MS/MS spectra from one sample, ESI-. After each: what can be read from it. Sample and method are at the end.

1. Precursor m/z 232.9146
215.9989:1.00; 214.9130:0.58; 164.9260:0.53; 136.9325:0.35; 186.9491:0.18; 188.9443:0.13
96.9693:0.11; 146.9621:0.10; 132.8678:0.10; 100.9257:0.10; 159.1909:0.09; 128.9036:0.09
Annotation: Likely inorganic or metal-containing ion. The spectrum may be mixed. RT 47 s. CE 40.

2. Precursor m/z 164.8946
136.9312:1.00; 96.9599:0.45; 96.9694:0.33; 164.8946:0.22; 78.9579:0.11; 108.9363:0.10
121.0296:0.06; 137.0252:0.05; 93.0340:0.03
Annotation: Likely inorganic or metal-containing ion. The spectrum may be mixed. RT 43 s. CE 40.

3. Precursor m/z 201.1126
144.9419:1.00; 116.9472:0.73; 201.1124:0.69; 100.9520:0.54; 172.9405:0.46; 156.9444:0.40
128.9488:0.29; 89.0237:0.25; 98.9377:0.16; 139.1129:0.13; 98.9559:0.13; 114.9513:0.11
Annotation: Likely inorganic or metal-containing ion. The spectrum may be mixed. RT 45 s. CE 40.

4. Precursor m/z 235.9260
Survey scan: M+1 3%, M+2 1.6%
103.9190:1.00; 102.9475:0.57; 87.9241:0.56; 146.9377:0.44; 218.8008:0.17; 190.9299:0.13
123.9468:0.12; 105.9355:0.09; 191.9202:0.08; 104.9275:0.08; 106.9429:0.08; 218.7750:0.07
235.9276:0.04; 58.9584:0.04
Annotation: Likely inorganic or metal-containing ion. RT 46 s. CE 40.

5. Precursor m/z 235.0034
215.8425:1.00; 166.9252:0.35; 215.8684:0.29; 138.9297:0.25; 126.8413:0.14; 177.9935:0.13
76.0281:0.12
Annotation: Likely inorganic or metal-containing ion. The spectrum may be mixed. RT 50 s. CE 40.

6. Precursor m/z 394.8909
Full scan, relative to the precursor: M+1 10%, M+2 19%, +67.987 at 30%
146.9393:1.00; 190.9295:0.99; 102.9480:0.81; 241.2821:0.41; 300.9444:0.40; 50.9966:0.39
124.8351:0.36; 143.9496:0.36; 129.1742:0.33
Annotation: Likely inorganic or metal-containing ion. RT 50 s. CE 40.

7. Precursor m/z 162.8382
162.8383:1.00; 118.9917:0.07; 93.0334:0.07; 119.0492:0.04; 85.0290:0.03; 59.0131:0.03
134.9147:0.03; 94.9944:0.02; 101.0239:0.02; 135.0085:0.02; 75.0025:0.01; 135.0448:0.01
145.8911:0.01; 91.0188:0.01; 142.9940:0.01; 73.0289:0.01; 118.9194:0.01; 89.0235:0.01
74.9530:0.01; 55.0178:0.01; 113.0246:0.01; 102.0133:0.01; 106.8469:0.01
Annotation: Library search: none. No confident formula. RT 48 s. CE 40.

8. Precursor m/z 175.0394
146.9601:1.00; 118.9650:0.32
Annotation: Ion formula probably C10H7O3-. This ion alone may not settle the call. Much of the strong signal is not assigned to this ion. The spectrum may be mixed. RT 39 s. CE 40.

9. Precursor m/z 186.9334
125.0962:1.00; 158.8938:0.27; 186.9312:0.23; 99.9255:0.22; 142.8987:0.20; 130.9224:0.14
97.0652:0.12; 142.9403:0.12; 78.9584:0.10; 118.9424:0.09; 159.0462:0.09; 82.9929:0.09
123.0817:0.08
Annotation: Likely inorganic or metal-containing ion. The spectrum may be mixed. RT 49 s. CE 40.

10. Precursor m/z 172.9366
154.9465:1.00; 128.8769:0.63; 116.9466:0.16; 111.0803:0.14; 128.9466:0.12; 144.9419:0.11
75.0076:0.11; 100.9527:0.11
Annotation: Likely inorganic or metal-containing ion. The spectrum may be mixed. RT 49 s. CE 40.

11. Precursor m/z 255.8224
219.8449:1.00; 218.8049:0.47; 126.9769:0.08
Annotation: Likely inorganic or metal-containing ion. A better scan would help confirm this. The spectrum may be mixed. RT 43 s. CE 40.

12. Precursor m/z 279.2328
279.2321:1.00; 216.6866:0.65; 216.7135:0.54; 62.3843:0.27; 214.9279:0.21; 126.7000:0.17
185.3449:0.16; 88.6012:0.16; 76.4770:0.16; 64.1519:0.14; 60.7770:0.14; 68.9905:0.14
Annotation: Ion formula probably C18H31O2-. A better scan would help confirm this. Much of the strong signal is not assigned to this ion. The spectrum may be mixed. RT 42 s. CE 40.

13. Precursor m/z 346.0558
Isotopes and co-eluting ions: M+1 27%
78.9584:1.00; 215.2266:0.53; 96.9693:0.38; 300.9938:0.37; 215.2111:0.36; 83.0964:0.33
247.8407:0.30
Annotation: [M-H]- of C10H14N5O7P; best candidate, uncertain: adenosine 5'-monophosphate, Nc1ncnc2c1ncn2C1OC(COP(=O)(O)O)C(O)C1O. Much of the strong signal is not assigned to this ion. RT 41 s. CE 40.

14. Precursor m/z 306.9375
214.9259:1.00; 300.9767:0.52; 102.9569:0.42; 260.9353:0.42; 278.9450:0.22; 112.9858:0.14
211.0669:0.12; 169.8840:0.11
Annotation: Likely inorganic or metal-containing ion. The spectrum may be mixed. RT 47 s. CE 40.

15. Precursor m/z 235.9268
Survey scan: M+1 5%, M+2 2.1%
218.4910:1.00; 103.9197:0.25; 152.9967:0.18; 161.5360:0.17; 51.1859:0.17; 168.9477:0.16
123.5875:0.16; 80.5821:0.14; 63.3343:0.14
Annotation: Likely inorganic or metal-containing ion. A better scan would help confirm this. RT 47 s. CE 40.

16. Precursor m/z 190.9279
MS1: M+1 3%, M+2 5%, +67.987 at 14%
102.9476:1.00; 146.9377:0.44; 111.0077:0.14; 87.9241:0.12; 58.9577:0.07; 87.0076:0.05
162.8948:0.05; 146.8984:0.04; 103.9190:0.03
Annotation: Likely inorganic or metal-containing ion. RT 40 s. CE 40.

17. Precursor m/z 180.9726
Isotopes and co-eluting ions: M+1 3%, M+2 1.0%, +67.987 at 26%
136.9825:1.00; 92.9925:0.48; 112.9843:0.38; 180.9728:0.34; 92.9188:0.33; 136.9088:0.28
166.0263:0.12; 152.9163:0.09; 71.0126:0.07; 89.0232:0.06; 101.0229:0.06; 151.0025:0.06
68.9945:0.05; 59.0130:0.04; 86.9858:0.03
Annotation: Likely inorganic or metal-containing ion. RT 44 s. CE 40.

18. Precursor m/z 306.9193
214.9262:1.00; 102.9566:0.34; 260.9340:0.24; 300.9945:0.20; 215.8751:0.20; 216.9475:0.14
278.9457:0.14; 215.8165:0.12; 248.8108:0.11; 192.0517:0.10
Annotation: Likely inorganic or metal-containing ion. The spectrum may be mixed. RT 39 s. CE 40.

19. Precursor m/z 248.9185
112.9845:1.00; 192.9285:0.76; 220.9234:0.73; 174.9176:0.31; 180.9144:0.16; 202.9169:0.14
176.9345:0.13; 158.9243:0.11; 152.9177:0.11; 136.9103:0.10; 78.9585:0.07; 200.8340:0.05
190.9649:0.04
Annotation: Likely inorganic or metal-containing ion. The spectrum may be mixed. RT 46 s. CE 40.

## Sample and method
Source: Triticum aestivum
Mass spectrometer: Thermo Q Exactive HF-X Orbitrap
Run details: strain: Zhoumai 22; material: grain; extract: 80% methanol; method: negative polarity, C18; cultivar: ZM22; chromatography: Reversed phase; Thermo Hypersil GOLD C18 (100 x 2.1mm, 1.9um)
Data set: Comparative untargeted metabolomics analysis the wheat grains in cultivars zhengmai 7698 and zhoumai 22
